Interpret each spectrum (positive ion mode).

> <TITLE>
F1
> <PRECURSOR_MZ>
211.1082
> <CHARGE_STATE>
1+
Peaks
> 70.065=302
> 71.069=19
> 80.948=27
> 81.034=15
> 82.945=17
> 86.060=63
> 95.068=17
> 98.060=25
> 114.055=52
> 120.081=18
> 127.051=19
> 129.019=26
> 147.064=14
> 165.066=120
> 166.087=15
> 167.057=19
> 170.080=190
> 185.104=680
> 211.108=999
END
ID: Mass differences fit C2H6O to 165.066. Ion formula C10H15N2O3+; adduct and structure open. This scan alone may not settle the call. RT 0.5 min.

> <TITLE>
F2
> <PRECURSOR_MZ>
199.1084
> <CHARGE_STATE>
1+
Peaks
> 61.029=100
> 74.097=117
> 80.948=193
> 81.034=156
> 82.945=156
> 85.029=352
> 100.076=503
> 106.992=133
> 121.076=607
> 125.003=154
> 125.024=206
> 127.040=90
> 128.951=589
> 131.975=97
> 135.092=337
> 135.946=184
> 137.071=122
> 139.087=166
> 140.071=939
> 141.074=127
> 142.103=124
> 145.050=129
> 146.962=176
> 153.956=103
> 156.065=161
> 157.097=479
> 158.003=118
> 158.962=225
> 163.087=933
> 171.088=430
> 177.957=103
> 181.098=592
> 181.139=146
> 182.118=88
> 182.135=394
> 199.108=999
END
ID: Mass differences fit H2O to 181.098, 2 H2O to 163.087, C2H2O to 157.097, CH2O2 + H2O to 135.092. Peaks explained: 181.098 C9H13N2O2+, 163.087 C9H11N2O+, 157.097 C7H13N2O2+, 140.071 C7H10NO2+, 121.076 C7H9N2+, 100.076 C5H10NO+. Best ion formula, uncertain: C9H15N2O3+. (p = 0.64). RT 0.5 min.

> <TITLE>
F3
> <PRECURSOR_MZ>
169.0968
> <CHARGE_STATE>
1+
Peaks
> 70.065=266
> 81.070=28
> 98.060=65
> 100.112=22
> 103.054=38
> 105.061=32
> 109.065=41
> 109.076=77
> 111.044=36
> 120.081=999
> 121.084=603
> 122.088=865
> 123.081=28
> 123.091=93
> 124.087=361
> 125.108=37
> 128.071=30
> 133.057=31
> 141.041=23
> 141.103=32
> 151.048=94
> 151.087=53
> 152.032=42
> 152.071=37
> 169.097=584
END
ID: Peaks explained: 109.076 C6H9N2+, 98.060 C5H8NO+, 70.065 C4H8N+. Ion formula C8H13N2O2+; adduct and structure open. RT 0.5 min.

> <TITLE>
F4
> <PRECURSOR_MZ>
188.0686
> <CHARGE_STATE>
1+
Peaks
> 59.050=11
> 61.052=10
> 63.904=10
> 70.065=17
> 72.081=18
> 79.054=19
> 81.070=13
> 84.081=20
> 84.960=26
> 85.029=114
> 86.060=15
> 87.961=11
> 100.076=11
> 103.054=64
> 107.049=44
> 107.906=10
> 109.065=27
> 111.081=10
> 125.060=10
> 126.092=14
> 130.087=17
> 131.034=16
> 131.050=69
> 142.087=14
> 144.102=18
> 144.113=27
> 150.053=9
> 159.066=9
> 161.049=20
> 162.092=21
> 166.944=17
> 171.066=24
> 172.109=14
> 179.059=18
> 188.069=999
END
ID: Best ion formula, uncertain: C9H11NNaO2+. Another ion of the same compound would help confirm this. (p = 0.82). RT 0.5 min.

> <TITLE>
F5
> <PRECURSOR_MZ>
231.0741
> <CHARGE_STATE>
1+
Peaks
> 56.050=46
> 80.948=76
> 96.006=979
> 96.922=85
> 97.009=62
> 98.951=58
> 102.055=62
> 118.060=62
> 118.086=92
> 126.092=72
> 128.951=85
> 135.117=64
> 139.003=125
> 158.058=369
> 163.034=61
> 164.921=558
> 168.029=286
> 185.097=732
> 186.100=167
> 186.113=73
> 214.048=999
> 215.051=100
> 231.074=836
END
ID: Mass differences fit NH3 to 214.048. Main product ions: 214.048 C10H9NNaO3+, 158.058 C8H9NNaO+, 126.092 C7H12NO+, 102.055 C4H8NO2+, 96.006 C2H3NNaO2+, 56.050 C3H6N+. Likely Kynurenine, Nc1ccccc1C(=O)CC(N)C(=O)O (C10H12N2O3, [M+Na]+). Likely class: Organooxygen compounds. (p = 0.82). RT 0.5 min.
Possible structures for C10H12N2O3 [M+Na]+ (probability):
0.82 Kynurenine, Nc1ccccc1C(=O)CC(N)C(=O)O
0.18 not listed

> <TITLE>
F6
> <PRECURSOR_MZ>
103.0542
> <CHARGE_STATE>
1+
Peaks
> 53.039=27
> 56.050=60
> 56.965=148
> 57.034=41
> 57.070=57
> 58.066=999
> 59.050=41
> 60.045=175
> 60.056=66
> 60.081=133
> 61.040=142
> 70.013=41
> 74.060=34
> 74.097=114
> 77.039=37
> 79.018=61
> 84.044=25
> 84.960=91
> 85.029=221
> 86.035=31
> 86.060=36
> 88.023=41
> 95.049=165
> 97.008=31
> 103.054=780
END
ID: Best ion formula, uncertain: C8H7+. This spectrum alone may not be enough to confirm it. Some main peaks are unassigned, so the spectrum may be mixed. RT 0.5 min.

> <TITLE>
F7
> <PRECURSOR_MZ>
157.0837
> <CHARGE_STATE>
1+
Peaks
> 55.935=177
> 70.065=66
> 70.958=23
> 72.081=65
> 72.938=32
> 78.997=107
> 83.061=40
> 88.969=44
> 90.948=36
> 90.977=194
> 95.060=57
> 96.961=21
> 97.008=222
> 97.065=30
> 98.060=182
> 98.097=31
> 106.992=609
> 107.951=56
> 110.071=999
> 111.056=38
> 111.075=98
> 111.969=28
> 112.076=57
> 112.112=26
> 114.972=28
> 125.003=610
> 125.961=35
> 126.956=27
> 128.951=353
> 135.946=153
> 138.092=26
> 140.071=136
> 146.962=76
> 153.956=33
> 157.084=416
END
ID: Best ion formula, uncertain: C6H14NaO3+. This scan alone may not settle the call. Some main peaks are unassigned, so the spectrum may be mixed. RT 0.6 min.

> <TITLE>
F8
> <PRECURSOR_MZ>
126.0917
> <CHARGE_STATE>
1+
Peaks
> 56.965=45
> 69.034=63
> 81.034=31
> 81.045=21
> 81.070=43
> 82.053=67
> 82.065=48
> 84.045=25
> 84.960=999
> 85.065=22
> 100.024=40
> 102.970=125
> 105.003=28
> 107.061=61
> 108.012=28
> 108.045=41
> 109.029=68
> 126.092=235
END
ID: Ion formula C7H12NO+; adduct and structure open. This scan alone may not settle the call. Some main peaks are unassigned, so the spectrum may be mixed. RT 0.6 min.

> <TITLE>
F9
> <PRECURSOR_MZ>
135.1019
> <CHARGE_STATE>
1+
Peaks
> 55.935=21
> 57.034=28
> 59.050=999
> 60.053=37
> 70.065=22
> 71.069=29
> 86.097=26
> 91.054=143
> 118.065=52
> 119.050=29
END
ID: Likely formula C6H14O3 ([M+H]+, ion C6H15O3+). This scan alone may not settle the call. (p = 0.92). RT 0.6 min.
Possible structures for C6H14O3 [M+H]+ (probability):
0.30 Diglyme, COCCOCCOC
0.04 poly(propylene glycol) macromolecule, CC(O)COC(C)CO
0.66 not listed

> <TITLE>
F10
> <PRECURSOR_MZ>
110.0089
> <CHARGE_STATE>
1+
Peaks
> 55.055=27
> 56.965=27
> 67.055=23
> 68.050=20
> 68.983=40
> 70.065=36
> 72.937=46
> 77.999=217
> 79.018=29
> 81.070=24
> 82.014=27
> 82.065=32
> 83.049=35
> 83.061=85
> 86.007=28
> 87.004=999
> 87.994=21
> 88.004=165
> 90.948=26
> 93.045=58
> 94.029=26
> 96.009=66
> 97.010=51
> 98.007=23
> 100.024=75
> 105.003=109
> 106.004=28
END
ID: Probably not a sample metabolite as such: magnesium adduct ion, MgC3H4NO2+. (p = 0.94). RT 0.6 min.

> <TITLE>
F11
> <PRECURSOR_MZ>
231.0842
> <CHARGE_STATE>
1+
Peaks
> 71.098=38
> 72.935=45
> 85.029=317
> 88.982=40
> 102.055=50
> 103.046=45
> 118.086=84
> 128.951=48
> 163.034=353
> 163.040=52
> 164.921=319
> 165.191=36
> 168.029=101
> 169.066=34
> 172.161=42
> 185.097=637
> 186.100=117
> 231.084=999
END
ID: Best ion formula, uncertain: C8H16NaO6+. This scan alone may not settle the call. Some main peaks are unassigned, so the spectrum may be mixed. RT 0.6 min.

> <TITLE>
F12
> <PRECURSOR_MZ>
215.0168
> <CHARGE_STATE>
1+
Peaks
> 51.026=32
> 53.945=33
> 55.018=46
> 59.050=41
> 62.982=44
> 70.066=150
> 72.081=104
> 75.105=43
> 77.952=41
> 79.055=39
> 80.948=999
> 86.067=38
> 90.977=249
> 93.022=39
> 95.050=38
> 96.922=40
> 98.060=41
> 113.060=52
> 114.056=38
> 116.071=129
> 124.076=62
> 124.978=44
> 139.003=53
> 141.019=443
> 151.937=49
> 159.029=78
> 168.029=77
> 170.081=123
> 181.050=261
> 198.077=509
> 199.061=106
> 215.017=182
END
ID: Reads as inorganic or metal-containing ion. This scan alone may not settle the call. (p = 0.78). RT 0.6 min.

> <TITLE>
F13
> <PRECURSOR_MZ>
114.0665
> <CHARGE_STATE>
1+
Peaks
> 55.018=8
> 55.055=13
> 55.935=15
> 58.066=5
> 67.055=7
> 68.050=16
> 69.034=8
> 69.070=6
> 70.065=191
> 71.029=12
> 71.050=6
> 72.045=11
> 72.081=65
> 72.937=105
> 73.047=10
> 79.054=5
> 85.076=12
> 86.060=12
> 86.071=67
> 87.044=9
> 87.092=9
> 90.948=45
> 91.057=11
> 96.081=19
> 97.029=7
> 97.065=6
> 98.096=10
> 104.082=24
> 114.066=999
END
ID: Mass differences fit CO to 86.071. Fragment formulas: 86.071 C3H8N3+, 72.045 C3H6NO+, 55.018 C3H3O+. Best ion formula, uncertain: C4H8N3O+. RT 0.6 min.

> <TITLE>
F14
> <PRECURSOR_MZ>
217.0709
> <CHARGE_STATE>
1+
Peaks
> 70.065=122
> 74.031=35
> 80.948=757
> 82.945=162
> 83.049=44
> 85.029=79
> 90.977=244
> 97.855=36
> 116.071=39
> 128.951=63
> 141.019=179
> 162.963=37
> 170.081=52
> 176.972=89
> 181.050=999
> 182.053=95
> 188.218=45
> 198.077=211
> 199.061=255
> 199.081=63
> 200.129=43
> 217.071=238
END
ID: Mass differences fit H2O to 199.061, 2 H2O to 181.050. Low-mass fragments fit 141.019 C6H5O4+, 85.029 C4H5O2+, 70.065 C4H8N+. Formula: undetermined. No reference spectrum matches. RT 0.6 min.

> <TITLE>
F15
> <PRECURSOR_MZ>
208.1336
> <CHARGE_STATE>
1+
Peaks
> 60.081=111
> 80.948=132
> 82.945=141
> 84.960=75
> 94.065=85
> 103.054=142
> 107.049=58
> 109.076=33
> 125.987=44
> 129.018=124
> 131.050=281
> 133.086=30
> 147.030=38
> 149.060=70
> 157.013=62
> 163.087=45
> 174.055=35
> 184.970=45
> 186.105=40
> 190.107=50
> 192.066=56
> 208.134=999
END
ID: Mass differences fit C3H9N to 149.060. Ion formula C12H18NO2+; adduct and structure open. This scan alone may not settle the call. RT 0.7 min.

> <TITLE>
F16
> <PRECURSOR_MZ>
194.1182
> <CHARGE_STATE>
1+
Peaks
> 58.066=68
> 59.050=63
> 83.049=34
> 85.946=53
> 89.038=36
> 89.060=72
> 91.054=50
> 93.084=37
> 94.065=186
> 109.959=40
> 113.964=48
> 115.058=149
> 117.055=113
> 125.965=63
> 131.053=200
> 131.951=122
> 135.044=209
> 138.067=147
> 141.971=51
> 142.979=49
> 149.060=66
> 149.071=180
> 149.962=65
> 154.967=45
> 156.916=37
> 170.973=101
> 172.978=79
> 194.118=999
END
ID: Mass differences fit C2H7N to 149.060, C3H9N to 135.044. Best ion formula, uncertain: C11H16NO2+. This scan alone may not settle the call. RT 0.7 min.

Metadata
Sample origin: Homo sapiens
MS platform: Q Exactive
Study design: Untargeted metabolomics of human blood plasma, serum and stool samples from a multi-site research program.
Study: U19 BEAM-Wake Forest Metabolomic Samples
